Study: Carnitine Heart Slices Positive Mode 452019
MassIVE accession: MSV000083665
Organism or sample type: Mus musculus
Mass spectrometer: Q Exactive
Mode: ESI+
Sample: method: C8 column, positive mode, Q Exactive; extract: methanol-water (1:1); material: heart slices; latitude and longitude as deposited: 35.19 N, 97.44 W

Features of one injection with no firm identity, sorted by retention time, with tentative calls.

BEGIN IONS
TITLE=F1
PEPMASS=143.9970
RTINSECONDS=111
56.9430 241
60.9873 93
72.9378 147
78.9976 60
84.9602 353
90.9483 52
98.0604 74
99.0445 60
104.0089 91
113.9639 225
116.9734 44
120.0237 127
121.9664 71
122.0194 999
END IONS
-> Reads as inorganic or metal-containing ion. A better scan would help confirm this.

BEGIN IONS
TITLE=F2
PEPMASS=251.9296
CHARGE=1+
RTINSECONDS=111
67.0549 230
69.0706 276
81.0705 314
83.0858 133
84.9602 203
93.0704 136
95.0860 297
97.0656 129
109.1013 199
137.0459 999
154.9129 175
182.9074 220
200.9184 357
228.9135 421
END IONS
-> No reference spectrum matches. No confident formula.

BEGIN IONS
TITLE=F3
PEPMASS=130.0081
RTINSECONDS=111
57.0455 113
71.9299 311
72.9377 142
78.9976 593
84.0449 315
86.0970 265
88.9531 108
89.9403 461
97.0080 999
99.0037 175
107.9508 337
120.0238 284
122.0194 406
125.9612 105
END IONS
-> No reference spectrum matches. No confident formula.

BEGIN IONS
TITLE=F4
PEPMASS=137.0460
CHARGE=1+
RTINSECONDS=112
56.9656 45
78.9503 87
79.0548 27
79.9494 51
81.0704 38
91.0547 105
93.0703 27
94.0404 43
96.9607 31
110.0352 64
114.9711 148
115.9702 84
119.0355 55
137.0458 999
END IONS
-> Best ion formula, uncertain: C5H5N4O+.

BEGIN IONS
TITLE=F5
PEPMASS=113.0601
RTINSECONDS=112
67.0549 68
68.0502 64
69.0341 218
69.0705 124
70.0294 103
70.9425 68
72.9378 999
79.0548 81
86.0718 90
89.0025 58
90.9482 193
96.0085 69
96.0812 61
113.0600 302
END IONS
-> Ion formula C6H9O2+; adduct and structure open. May be an in-source fragment. Some main peaks are unassigned, so the spectrum may be mixed.

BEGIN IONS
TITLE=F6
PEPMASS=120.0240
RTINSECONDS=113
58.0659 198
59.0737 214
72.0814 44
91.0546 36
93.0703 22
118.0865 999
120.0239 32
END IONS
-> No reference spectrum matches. No confident formula.

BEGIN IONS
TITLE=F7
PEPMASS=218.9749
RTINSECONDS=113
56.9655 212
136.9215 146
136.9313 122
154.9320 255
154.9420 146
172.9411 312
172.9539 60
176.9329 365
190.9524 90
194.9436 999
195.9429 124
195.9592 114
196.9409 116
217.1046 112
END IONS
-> Reads as inorganic or metal-containing ion.

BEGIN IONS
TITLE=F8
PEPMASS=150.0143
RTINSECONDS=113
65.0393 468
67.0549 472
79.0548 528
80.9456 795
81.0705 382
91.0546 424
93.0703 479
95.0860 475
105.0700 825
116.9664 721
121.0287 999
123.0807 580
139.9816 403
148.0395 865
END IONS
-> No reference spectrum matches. No confident formula.

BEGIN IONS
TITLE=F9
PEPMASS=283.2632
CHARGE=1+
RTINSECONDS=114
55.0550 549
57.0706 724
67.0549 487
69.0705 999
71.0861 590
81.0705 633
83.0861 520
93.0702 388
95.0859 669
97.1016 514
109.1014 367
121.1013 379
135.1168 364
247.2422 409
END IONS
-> C18H35O2+; most likely C18H34O2 as [M+H]+. No structure assigned.

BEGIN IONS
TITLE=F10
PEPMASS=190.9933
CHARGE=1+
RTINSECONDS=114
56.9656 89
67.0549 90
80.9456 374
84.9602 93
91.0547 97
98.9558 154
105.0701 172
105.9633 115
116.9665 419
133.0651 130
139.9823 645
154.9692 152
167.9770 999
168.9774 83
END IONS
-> Reads as inorganic or metal-containing ion.

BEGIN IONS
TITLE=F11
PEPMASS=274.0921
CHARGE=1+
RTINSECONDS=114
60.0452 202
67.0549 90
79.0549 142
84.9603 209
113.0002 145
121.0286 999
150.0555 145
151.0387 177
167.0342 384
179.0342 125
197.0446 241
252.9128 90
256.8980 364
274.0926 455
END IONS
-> [M+H-H2O]+ of C11H17NO8; a weak lead is 5-N-Acetyl-2-deoxy-2,3-didehydro-neuraminic acid, CC(=O)NC1C(O)C=C(C(=O)O)OC1C(O)C(O)CO or something close to it.
Ranked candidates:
- 5-N-Acetyl-2-deoxy-2,3-didehydro-neuraminic acid, CC(=O)NC1C(O)C=C(C(=O)O)OC1C(O)C(O)CO as [M+H-H2O]+: 0.41
- N-acetylneuraminate, CC(=O)NC1C(O)CC(O)(C(=O)O)OC1C(O)C(O)CO as [M+H-2H2O]+: 0.24
- CC(=O)NC1C2CC(O)(OC1C(O)C(O)CO)C(=O)O2 as [M+H-H2O]+: 0.07
- not listed: 0.28

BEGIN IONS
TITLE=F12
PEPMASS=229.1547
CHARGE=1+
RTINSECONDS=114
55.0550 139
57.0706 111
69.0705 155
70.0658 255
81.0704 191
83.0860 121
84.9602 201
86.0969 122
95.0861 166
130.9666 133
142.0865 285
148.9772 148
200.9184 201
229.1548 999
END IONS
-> Best ion formula, uncertain: C11H21N2O3+. A better scan would help confirm this.

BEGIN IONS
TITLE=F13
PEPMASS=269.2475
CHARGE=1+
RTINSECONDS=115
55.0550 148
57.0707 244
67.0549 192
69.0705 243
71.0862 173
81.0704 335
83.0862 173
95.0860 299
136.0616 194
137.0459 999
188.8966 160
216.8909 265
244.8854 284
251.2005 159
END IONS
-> Ion formula C17H33O2+; adduct and structure open.

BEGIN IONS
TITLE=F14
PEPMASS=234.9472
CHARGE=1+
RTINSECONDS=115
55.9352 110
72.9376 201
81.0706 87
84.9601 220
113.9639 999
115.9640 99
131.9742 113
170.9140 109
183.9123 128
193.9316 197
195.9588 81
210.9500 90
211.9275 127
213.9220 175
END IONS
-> Reads as inorganic or metal-containing ion.

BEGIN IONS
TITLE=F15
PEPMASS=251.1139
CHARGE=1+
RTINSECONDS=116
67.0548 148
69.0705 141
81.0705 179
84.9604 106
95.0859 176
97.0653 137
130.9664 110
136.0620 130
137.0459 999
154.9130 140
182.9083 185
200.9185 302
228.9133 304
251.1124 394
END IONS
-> Best ion formula, uncertain: C11H15N4O3+. A better scan would help confirm this.

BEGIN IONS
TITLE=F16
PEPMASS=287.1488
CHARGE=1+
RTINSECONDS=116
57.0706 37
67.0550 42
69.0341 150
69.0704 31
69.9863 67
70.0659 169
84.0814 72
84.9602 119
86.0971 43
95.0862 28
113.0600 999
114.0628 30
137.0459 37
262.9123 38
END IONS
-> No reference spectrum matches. No confident formula. Small ions: 113.0600 C6H9O2+, 84.0814 C5H10N+, 70.0659 C4H8N+, 69.0341 C4H5O+. Commonly read as 70.0659 (proline immonium), though other structures fit.

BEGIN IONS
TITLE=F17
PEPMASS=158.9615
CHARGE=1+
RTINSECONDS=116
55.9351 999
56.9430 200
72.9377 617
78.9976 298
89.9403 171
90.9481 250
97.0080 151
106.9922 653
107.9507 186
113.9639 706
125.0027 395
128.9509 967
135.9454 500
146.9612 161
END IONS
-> Reads as inorganic or metal-containing ion.

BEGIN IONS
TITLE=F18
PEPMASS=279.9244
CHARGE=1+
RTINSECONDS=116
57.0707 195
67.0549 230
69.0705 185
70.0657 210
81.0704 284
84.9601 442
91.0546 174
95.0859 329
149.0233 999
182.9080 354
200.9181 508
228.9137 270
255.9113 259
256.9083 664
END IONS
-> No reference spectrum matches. No confident formula. Small ions: 70.0657 C4H8N+, 69.0705 C5H9+, 67.0549 C5H7+, 57.0707 C4H9+. Commonly read as 70.0657 (proline immonium), though other structures fit.

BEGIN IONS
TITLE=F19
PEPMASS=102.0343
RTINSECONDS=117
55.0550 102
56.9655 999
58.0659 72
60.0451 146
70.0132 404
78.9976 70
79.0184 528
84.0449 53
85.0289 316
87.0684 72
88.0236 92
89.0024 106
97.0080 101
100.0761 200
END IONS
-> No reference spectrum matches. No confident formula.

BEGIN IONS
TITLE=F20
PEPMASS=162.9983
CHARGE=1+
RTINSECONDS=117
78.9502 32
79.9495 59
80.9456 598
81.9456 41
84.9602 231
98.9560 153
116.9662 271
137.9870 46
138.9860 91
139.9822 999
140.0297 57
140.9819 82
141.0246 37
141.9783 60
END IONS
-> Reads as inorganic or metal-containing ion.

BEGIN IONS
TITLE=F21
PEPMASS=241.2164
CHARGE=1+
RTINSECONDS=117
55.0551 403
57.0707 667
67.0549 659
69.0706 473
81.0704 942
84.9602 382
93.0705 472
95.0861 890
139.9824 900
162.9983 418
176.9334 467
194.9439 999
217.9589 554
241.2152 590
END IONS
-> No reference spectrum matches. No confident formula. Small ions: 95.0861 C7H11+, 81.0704 C6H9+, 69.0706 C5H9+, 67.0549 C5H7+, 57.0707 C4H9+.

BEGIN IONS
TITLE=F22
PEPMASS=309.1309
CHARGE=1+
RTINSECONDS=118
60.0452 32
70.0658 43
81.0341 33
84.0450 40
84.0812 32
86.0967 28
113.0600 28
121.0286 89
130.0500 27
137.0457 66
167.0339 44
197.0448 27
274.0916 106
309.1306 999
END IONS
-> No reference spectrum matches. No confident formula. Small ions: 84.0812 C5H10N+, 84.0450 C4H6NO+, 81.0341 C5H5O+, 70.0658 C4H8N+, 60.0452 C2H6NO+. Commonly read as 84.0812 (lysine or pipecolate immonium), 84.0450 (glutamate or glutamine fragment), 70.0658 (proline immonium), though other structures fit.

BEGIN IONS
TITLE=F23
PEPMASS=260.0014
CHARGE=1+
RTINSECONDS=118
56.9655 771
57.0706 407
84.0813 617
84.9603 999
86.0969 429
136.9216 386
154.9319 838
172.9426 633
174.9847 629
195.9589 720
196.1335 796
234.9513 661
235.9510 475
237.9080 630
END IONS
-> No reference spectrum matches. No confident formula. Small ions: 57.0706 C4H9+.

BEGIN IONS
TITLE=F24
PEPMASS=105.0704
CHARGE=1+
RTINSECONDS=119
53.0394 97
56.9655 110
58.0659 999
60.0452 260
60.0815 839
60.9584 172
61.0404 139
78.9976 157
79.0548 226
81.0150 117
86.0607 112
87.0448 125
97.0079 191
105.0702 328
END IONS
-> Ion formula C8H9+; adduct and structure open. May be an in-source fragment.

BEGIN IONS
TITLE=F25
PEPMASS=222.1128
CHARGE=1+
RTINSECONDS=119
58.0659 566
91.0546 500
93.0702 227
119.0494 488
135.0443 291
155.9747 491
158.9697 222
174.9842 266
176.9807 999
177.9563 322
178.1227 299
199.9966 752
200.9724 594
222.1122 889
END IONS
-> Best ion formula, uncertain: C12H16NO3+. A better scan would help confirm this. Some main peaks are unassigned, so the spectrum may be mixed.

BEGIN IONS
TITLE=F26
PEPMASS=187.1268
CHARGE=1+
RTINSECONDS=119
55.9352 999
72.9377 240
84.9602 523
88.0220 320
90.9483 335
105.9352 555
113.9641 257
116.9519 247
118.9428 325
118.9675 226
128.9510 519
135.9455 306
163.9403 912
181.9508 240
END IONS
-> Best ion formula, uncertain: C9H19N2S+. This spectrum alone may not be enough to confirm it. Some main peaks are unassigned, so the spectrum may be mixed.

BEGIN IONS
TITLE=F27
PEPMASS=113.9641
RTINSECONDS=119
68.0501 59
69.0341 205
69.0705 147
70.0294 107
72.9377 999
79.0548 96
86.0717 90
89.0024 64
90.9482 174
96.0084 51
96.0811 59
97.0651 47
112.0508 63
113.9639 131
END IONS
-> Probably not a sample metabolite as such: iron adduct ion, FeC2H4NO+. A better scan would help confirm this.

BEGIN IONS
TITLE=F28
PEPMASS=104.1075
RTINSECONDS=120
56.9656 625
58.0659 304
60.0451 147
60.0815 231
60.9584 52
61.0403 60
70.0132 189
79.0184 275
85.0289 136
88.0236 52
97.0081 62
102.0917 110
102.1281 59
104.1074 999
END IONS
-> Best ion formula, uncertain: C5H14NO+.

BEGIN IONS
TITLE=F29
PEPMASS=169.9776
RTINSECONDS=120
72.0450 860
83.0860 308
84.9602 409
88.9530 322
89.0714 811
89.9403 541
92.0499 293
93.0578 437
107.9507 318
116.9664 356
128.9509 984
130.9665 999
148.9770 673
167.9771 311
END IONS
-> Reads as inorganic or metal-containing ion.
